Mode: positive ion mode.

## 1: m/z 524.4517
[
87.0446 (14) = C4H7O2+
89.0602 (100)
95.0860 (3)
97.1017 (3)
131.0702 (9) = C6H11O3+
133.0860 (75)
140.1070 (4)
151.0969 (6) = C6H15O4+
175.0968 (6) = C8H15O4+
177.1120 (12)
195.1225 (3)
239.1487 (96) = C10H23O6+
]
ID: Likely formula C28H58O7 ([M+NH4]+, ion C28H62NO7+). Confidence 0.77. Elutes at 681 s.
Structure candidates for C28H58O7 [M+NH4]+, most likely first: 0.24 CCCCCCCCCCCCCCCCOCCOCCOCCOCCOCCOCCO | 0.03 CCCCCCCCCCCCCCCCC(O)COCCOCCOCCOCCOCCO (in silico) | 0.73 something else

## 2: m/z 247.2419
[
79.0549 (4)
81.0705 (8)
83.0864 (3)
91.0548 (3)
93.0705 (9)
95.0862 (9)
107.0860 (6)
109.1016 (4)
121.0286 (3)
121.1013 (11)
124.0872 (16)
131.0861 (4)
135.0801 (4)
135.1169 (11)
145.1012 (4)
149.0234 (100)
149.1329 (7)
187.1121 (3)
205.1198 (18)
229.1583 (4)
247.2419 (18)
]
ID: Composition C18H31+; not identified further. Possibly formed in the source. Some main peaks are unassigned, so the spectrum may be mixed. Elutes at 684 s.

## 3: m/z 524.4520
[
87.0447 (5) = C4H7O2+
89.0603 (84)
133.0861 (67)
151.0964 (5) = C6H15O4+
177.1122 (9)
195.1228 (4)
239.1490 (100) = C10H23O6+
]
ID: Likely formula C28H58O7 ([M+NH4]+, ion C28H62NO7+). Confidence 0.78. Elutes at 686 s.
Structure candidates for C28H58O7 [M+NH4]+, most likely first: 0.24 CCCCCCCCCCCCCCCCOCCOCCOCCOCCOCCOCCO | 0.03 CCCCCCCCCCCCCCCCC(O)COCCOCCOCCOCCOCCO (in silico) | 0.73 something else

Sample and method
Source given for the study: environmental samples
Instrument: Q Exactive
Preparation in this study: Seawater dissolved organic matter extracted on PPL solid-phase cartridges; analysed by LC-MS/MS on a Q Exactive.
Sample: material: seawater dissolved organic matter (PPL extract); setting: coastal survey (MBHUI); extract: PPL solid phase extraction
Study: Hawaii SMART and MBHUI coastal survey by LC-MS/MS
